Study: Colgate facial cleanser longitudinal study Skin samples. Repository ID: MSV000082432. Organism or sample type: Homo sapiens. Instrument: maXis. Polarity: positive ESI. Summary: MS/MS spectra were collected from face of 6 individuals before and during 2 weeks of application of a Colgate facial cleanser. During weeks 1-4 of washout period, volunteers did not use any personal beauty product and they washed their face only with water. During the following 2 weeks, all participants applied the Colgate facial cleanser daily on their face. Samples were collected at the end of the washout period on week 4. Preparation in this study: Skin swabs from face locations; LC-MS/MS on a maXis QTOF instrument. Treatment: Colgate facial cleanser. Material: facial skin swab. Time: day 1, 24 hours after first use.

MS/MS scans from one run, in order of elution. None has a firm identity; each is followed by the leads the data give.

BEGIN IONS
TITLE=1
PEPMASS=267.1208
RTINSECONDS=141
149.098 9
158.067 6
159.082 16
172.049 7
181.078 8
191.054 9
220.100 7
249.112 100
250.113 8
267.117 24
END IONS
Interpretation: Ion C14H19O5+, likely [M+H]+ of C14H18O5; structure open. This scan alone may not settle the call.
Assigned peaks: m/z 249.112 C14H17O4+ loss of H2O

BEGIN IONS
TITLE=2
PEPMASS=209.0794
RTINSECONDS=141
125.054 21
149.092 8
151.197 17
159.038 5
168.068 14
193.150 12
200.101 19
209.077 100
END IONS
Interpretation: Best ion formula, uncertain: C9H14NaO4+. This scan alone may not settle the call.

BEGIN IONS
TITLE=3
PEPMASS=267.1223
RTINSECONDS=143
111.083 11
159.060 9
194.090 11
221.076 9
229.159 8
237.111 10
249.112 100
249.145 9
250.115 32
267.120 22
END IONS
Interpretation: Best ion formula, uncertain: C14H19O5+.
Assigned peaks: m/z 267.120 precursor | m/z 249.112 C14H17O4+ loss of H2O | m/z 237.111 C13H17O4+ loss of CH2O

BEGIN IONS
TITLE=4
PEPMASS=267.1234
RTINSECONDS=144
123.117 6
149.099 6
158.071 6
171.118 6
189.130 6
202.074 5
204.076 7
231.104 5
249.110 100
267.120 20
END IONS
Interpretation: Ion C14H19O5+, likely [M+H]+ of C14H18O5; structure open. This scan alone may not settle the call.
Assigned peaks: m/z 267.120 precursor | m/z 249.110 C14H17O4+ loss of H2O | m/z 171.118 C13H15+ loss of CH4O5 | m/z 123.117 C9H15+

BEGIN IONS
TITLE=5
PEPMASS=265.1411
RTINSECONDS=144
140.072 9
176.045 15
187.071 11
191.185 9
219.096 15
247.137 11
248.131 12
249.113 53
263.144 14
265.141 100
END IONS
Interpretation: Best ion formula, uncertain: C15H21O4+. This scan alone may not settle the call.

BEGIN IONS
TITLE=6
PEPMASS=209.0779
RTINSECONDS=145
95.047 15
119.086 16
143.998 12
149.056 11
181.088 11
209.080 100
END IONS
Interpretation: Ion C9H14NaO4+, likely [M+Na]+ of C9H14O4; structure open.
Possible structures for C9H14O4 [M+Na]+ (probability): 6-acetyloxy-4-methylhex-4-enoic acid, CC(=O)OCC=C(C)CCC(=O)O (0.19) | CC(=O)OC(C)C(C)C=CC(=O)O (in silico) (0.03) | something else (0.78)
Assigned peaks: m/z 209.080 precursor | m/z 149.056 C7H10NaO2+ loss of C2H4O2 | m/z 95.047 C4H8NaO+

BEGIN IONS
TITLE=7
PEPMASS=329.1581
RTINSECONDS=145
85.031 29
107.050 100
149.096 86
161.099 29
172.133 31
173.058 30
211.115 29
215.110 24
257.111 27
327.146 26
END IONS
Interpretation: Best ion formula, uncertain: C16H25O7+. Some main peaks are unassigned, so the spectrum may be mixed.

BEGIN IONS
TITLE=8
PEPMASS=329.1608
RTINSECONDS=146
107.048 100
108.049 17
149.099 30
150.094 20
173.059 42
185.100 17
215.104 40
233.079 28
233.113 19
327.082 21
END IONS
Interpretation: Best ion formula, uncertain: C16H25O7+. This scan alone may not settle the call. Some main peaks are unassigned, so the spectrum may be mixed.
